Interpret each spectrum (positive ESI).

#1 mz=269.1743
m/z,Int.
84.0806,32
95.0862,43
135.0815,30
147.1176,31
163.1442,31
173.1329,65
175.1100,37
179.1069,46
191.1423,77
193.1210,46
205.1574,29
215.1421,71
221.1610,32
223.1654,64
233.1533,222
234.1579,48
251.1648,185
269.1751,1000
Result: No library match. No confident formula. Mass differences fit H2O to 251.1648, 2 H2O to 233.1533, 3 H2O to 215.1421, CH2O2 + H2O to 205.1574. Low-mass fragments fit 84.0806 C5H10N+. Observed at 141 s.

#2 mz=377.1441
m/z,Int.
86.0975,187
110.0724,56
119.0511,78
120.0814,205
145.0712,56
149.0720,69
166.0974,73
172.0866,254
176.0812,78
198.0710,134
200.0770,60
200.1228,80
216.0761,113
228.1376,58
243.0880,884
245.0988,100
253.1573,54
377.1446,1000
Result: [M+H]+ of C17H20N4O6; best candidate, uncertain: Riboflavin, Cc1cc2nc3c(=O)[nH]c(=O)nc-3n(CC(O)C(O)C(O)CO)c2cc1C. Confidence 0.56. Observed at 143 s.
Peaks: 120.0814 C8H10N+; 145.0712 C4H9N4O2+; 166.0974 C8H12N3O+; 172.0866 C10H10N3+; 176.0812 C9H10N3O+; 198.0710 C4H12N3O6+; 216.0761 C11H10N3O2+; 228.1376 C15H18NO+; 243.0880 C12H11N4O2+; 245.0988 C9H15N3O5+•; 377.1446 C17H21N4O6+ (precursor)
Candidates for C17H20N4O6 [M+H]+, with the chance of each: 0.56 Riboflavin, Cc1cc2nc3c(=O)[nH]c(=O)nc-3n(CC(O)C(O)C(O)CO)c2cc1C; 0.06 Cc1ccc2c(nc3c(=O)[nH]c(=O)nc-3n2CC(O)C(O)C(O)CO)c1C; 0.38 none of these

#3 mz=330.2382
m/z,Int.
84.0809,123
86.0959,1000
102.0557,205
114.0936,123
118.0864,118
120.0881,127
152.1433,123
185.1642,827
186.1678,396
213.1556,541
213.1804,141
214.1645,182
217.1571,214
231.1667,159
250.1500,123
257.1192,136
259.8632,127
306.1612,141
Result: Tentative composition C16H32N3O4+. Observed at 143 s.

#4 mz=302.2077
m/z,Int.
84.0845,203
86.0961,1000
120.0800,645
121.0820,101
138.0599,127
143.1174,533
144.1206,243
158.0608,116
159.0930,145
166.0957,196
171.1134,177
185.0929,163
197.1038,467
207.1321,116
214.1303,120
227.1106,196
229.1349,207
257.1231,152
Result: Ion C14H28N3O4+, likely [M+H]+ of C14H27N3O4; structure open. A better scan would help confirm this. Confidence 0.83. Observed at 146 s.
Peaks: 86.0961 C5H12N+; 120.0800 C8H10N+; 143.1174 C7H15N2O+; 197.1038 C10H15NO3+•
Candidates for C14H27N3O4 [M+H]+, with the chance of each: 0.12 Val-Ala-Ile, CCC(C)C(NC(=O)C(C)NC(=O)C(N)C(C)C)C(=O)O; 0.11 Gly-Ile-Ile, CCC(C)C(NC(=O)C(NC(=O)CN)C(C)CC)C(=O)O; 0.08 Gly-Leu-Ile, CCC(C)C(NC(=O)C(CC(C)C)NC(=O)CN)C(=O)O; 0.04 Ala-Val-Ile, CCC(C)C(NC(=O)C(NC(=O)C(C)N)C(C)C)C(=O)O; 0.03 Gly-Ile-Leu, CCC(C)C(NC(=O)CN)C(=O)NC(CC(C)C)C(=O)O; 0.62 none of these

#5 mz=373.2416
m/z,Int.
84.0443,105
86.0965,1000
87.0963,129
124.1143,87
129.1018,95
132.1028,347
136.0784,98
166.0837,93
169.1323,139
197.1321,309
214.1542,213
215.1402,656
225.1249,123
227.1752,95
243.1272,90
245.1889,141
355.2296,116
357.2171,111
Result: Tentative composition C17H33N4O5+. A better scan would help confirm this. Confidence 0.79. Observed at 148 s.
Peaks: 84.0443 C4H6NO+; 86.0965 C5H12N+; 129.1018 C6H13N2O+; 169.1323 C9H17N2O+; 197.1321 C15H17+; 214.1542 C10H20N3O2+; 225.1249 C14H15N3+•; 227.1752 C12H23N2O2+; 245.1889 C15H23N3+•
Candidates for C17H32N4O5 [M+H]+, with the chance of each: 0.07 Leu-Gln-Ile, CCC(C)C(NC(=O)C(CCC(N)=O)NC(=O)C(N)CC(C)C)C(=O)O; 0.06 Ile-Gln-Ile, CCC(C)C(N)C(=O)NC(CCC(N)=O)C(=O)NC(C(=O)O)C(C)CC; 0.06 Leu-Gln-Leu, CC(C)CC(N)C(=O)NC(CCC(N)=O)C(=O)NC(CC(C)C)C(=O)O; 0.06 Ile-Gln-Leu, CCC(C)C(N)C(=O)NC(CCC(N)=O)C(=O)NC(CC(C)C)C(=O)O; 0.75 none of these

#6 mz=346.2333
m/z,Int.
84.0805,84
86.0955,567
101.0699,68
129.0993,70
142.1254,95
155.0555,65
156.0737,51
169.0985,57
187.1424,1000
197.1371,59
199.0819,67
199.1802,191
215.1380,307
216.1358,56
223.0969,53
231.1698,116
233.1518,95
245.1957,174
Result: Ion C16H32N3O5+, likely [M+H]+ of C16H31N3O5; structure open. A better scan would help confirm this. Confidence 0.93. Observed at 150 s.
Peaks: 84.0805 C5H10N+; 86.0955 C5H12N+; 101.0699 C4H9N2O+; 199.1802 C11H23N2O+; 215.1380 C10H19N2O3+; 231.1698 C11H23N2O3+

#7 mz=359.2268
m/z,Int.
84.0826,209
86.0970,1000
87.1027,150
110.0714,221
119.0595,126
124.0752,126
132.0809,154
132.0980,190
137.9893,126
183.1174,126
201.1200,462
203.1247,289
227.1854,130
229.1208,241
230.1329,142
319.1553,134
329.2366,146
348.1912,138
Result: Composition C16H31N4O5+; not identified further. A better scan would help confirm this. Observed at 151 s.

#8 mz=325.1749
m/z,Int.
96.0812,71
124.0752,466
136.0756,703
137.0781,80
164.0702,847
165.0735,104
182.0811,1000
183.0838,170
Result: Ion C16H25N2O5+, likely [M+H]+ of C16H24N2O5; structure open. A better scan would help confirm this. Confidence 0.73. Observed at 152 s.
Peaks: 96.0812 C6H10N+; 124.0752 C7H10NO+; 136.0756 C8H10NO+; 164.0702 C9H10NO2+; 182.0811 C9H12NO3+

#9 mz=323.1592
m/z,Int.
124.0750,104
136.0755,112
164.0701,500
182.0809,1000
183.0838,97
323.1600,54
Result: Tentative composition C16H23N2O5+. Confidence 0.51. Observed at 152 s.
Peaks: 124.0750 C7H10NO+; 136.0755 C8H10NO+; 164.0701 C9H10NO2+; 182.0809 C9H12NO3+; 323.1600 C16H23N2O5+ (precursor)

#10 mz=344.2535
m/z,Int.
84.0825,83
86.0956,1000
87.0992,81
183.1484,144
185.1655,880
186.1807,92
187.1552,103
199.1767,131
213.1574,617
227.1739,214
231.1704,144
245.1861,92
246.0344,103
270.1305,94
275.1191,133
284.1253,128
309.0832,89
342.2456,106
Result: Tentative composition C17H34N3O4+. Observed at 153 s.

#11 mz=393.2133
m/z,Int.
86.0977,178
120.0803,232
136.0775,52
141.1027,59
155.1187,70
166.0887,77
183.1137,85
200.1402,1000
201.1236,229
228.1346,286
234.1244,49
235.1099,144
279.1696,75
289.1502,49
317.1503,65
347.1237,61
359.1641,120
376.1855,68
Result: Tentative composition C19H29N4O5+. Confidence 0.60. Observed at 155 s.
Peaks: 120.0803 C8H10N+; 141.1027 C7H13N2O+; 201.1236 C9H17N2O3+; 228.1346 C10H18N3O3+; 279.1696 C15H23N2O3+; 289.1502 C11H21N4O5+; 317.1503 C17H21N2O4+; 376.1855 C19H26N3O5+
Candidates for C19H28N4O5 [M+H]+, with the chance of each: 0.10 Leu-Asn-Phe, CC(C)CC(N)C(=O)NC(CC(N)=O)C(=O)NC(Cc1ccccc1)C(=O)O; 0.09 Asn-Leu-Phe, CC(C)CC(NC(=O)C(N)CC(N)=O)C(=O)NC(Cc1ccccc1)C(=O)O; 0.08 Asn-Ile-Phe, CCC(C)C(NC(=O)C(N)CC(N)=O)C(=O)NC(Cc1ccccc1)C(=O)O; 0.06 Ile-Asn-Phe, CCC(C)C(N)C(=O)NC(CC(N)=O)C(=O)NC(Cc1ccccc1)C(=O)O; 0.67 none of these

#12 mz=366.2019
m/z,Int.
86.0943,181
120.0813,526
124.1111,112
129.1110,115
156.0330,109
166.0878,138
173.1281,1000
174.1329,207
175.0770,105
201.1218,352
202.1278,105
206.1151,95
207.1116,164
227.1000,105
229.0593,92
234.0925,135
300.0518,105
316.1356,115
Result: Ion C18H28N3O5+, likely [M+H]+ of C18H27N3O5; structure open. Confidence 0.82. Observed at 155 s.
Peaks: 120.0813 C8H10N+; 124.1111 C8H14N+; 173.1281 C8H17N2O2+; 207.1116 C11H15N2O2+
Candidates for C18H27N3O5 [M+H]+, with the chance of each: 0.15 Ser-Leu-Phe, CC(C)CC(NC(=O)C(N)CO)C(=O)NC(Cc1ccccc1)C(=O)O; 0.11 Leu-Ser-Phe, CC(C)CC(N)C(=O)NC(CO)C(=O)NC(Cc1ccccc1)C(=O)O; 0.09 Ser-Ile-Phe, CCC(C)C(NC(=O)C(N)CO)C(=O)NC(Cc1ccccc1)C(=O)O; 0.06 Thr-Val-Phe, CC(C)C(NC(=O)C(N)C(C)O)C(=O)NC(Cc1ccccc1)C(=O)O; 0.59 none of these

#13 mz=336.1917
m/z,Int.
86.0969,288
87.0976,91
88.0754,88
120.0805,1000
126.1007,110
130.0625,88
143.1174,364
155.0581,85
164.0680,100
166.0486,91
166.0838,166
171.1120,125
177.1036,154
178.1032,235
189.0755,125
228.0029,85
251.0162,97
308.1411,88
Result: Ion C17H26N3O4+, likely [M+H]+ of C17H25N3O4; structure open. Confidence 0.80. Observed at 155 s.
Peaks: 86.0969 C5H12N+; 88.0754 C4H10NO+; 120.0805 C8H10N+; 143.1174 C7H15N2O+; 166.0486 C8H8NO3+; 171.1120 C8H15N2O2+
Candidates for C17H25N3O4 [M+H]+, with the chance of each: 0.22 Gly-Leu-Phe, CC(C)CC(NC(=O)CN)C(=O)NC(Cc1ccccc1)C(=O)O; 0.14 Leu-Gly-Phe, CC(C)CC(N)C(=O)NCC(=O)NC(Cc1ccccc1)C(=O)O; 0.04 Phe-Gly-Leu, CC(C)CC(NC(=O)CNC(=O)C(N)Cc1ccccc1)C(=O)O; 0.03 Ile-Gly-Phe, CCC(C)C(N)C(=O)NCC(=O)NC(Cc1ccccc1)C(=O)O; 0.57 none of these

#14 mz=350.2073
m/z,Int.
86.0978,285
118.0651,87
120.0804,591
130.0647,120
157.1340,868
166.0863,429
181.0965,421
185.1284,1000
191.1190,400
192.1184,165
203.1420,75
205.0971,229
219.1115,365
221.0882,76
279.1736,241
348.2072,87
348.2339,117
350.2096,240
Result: [M+H]+ of C18H27N3O4; a weak lead is Ala-Leu-Phe, CC(C)CC(NC(=O)C(C)N)C(=O)NC(Cc1ccccc1)C(=O)O or something close to it. Confidence 0.52. Observed at 156 s.
Peaks: 118.0651 C8H8N+; 120.0804 C8H10N+; 130.0647 C9H8N+; 157.1340 C8H17N2O+; 166.0863 C9H12NO2+; 181.0965 C9H13N2O2+; 185.1284 C9H17N2O2+; 203.1420 C14H19O+; 205.0971 C11H13N2O2+; 219.1115 C12H15N2O2+; 279.1736 C18H21N3+•; 350.2096 C18H28N3O4+ (precursor)
Candidates for C18H27N3O4 [M+H]+, with the chance of each: 0.40 Ala-Leu-Phe, CC(C)CC(NC(=O)C(C)N)C(=O)NC(Cc1ccccc1)C(=O)O; 0.04 Ala-Ile-Phe, CCC(C)C(NC(=O)C(C)N)C(=O)NC(Cc1ccccc1)C(=O)O; 0.03 Ala-Phe-Leu, CC(C)CC(NC(=O)C(Cc1ccccc1)NC(=O)C(C)N)C(=O)O; 0.53 none of these

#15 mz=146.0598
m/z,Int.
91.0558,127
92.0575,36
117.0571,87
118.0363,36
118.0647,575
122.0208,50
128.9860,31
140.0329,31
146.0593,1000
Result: Composition C9H8NO+; not identified further. A better scan would help confirm this. Confidence 0.98. Observed at 157 s.
Peaks: 117.0571 C8H7N+•; 118.0647 C8H8N+; 146.0593 C9H8NO+ (precursor)

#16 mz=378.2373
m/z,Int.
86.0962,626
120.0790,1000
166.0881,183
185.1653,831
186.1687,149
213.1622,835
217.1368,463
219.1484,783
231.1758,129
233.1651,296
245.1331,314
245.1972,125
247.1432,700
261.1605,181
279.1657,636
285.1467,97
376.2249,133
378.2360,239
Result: Composition C20H32N3O4+; not identified further. Confidence 1.00. Observed at 159 s.
Peaks: 86.0962 C5H12N+; 185.1653 C10H21N2O+; 213.1622 C16H21+; 219.1484 C13H19N2O+; 233.1651 C14H21N2O+; 245.1331 C19H17+; 247.1432 C14H19N2O2+; 261.1605 C15H21N2O2+; 285.1467 C18H21O3+; 378.2360 C20H32N3O4+ (precursor)

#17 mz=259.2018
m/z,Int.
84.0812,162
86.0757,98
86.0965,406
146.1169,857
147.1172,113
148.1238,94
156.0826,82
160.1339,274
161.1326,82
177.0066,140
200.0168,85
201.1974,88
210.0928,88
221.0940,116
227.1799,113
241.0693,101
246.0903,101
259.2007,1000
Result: Ion C13H27N2O3+, likely [M+H]+ of C13H26N2O3; structure open. Class: Carboxylic acids and derivatives. Confidence 0.80. Observed at 159 s.
Peaks: 84.0812 C5H10N+; 86.0965 C5H12N+; 146.1169 C7H16NO2+; 147.1172 C11H15+; 161.1326 C12H17+; 259.2007 C13H27N2O3+ (precursor)

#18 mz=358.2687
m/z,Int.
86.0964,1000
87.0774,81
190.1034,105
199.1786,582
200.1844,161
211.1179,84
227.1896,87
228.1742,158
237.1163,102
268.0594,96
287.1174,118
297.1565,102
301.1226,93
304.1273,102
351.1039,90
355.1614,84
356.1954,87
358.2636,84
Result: Tentative composition C18H36N3O4+. A better scan would help confirm this. Observed at 160 s.

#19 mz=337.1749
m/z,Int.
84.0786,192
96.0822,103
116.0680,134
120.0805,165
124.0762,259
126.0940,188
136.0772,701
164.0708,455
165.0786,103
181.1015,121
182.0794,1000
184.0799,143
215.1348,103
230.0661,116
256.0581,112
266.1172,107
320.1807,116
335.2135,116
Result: Tentative composition C17H25N2O5+. This ion alone may not settle the call. Observed at 163 s.

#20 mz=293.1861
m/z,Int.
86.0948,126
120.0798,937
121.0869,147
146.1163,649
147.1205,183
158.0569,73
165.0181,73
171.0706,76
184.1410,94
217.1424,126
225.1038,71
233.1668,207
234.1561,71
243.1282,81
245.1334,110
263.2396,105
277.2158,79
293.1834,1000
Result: Ion C16H25N2O3+, likely [M+H]+ of C16H24N2O3; structure open. Confidence 0.77. Observed at 164 s.
Peaks: 120.0798 C8H10N+; 146.1163 C7H16NO2+; 293.1834 C16H25N2O3+ (precursor)
Candidates for C16H24N2O3 [M+H]+, with the chance of each: 0.39 COC(=O)C(CC(C)C)NC(=O)C(N)Cc1ccccc1; 0.04 COC(=O)C(Cc1ccccc1)NC(=O)C(N)CC(C)C; 0.03 CCC(C)C(NC(=O)C(N)Cc1ccccc1)C(=O)OC (in silico); 0.54 none of these

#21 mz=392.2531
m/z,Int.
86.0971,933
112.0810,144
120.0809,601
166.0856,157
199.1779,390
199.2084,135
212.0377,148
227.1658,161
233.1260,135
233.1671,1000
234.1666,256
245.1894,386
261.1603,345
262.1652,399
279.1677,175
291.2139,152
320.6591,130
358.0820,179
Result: Tentative composition C21H34N3O4+. Observed at 165 s.

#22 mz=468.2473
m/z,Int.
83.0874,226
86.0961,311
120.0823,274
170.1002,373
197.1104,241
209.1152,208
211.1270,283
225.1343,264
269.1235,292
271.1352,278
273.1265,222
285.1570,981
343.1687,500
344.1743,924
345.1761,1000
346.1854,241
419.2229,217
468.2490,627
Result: Tentative composition C26H34N3O5+. Possibly formed in the source. Observed at 167 s.

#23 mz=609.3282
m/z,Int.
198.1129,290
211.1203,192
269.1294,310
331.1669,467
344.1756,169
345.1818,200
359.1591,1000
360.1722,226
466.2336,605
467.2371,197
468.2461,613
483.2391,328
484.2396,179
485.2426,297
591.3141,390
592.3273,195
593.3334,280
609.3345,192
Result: Tentative composition C33H45N4O7+. A better scan would help confirm this. Confidence 0.81. Observed at 168 s.
Peaks: 198.1129 C10H16NO3+; 211.1203 C11H17NO3+•; 344.1756 C22H22N3O+; 345.1818 C19H25N2O4+; 359.1591 C19H23N2O5+; 360.1722 C24H24O3+•; 466.2336 C26H32N3O5+; 468.2461 C26H34N3O5+; 485.2426 C30H33N2O4+; 591.3141 C33H43N4O6+

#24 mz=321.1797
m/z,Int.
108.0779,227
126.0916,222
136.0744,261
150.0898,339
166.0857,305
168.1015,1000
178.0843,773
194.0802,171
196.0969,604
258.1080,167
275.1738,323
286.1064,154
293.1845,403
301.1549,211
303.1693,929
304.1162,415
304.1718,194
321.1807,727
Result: Ion C17H25N2O4+, likely [M+H]+ of C17H24N2O4; structure open. Confidence 0.86. Observed at 169 s.
Peaks: 126.0916 C7H12NO+; 136.0744 C8H10NO+; 166.0857 C9H12NO2+; 168.1015 C9H14NO2+; 194.0802 C10H12NO3+; 196.0969 C10H14NO3+; 275.1738 C16H23N2O2+; 293.1845 C16H25N2O3+; 303.1693 C17H23N2O3+; 321.1807 C17H25N2O4+ (precursor)

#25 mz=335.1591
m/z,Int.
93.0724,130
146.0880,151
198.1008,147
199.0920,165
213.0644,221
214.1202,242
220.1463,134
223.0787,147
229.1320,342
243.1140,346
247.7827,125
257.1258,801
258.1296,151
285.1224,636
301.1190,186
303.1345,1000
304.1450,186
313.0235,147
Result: Ion C17H23N2O5+, likely [M+H]+ of C17H22N2O5; structure open. Confidence 0.79. Observed at 169 s.
Peaks: 220.1463 C14H20O2+•; 229.1320 C14H17N2O+; 257.1258 C12H19NO5+•; 285.1224 C16H17N2O3+; 301.1190 C16H17N2O4+; 303.1345 C16H19N2O4+

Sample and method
Organism or sample type: Homo sapiens
Instrument: maXis
Study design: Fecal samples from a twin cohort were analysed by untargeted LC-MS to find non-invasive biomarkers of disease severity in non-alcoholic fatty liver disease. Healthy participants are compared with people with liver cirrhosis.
Extract: methanol-water (1:1)
Clinical group: healthy
Material: feces
Method: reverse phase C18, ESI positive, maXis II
Study: twin study
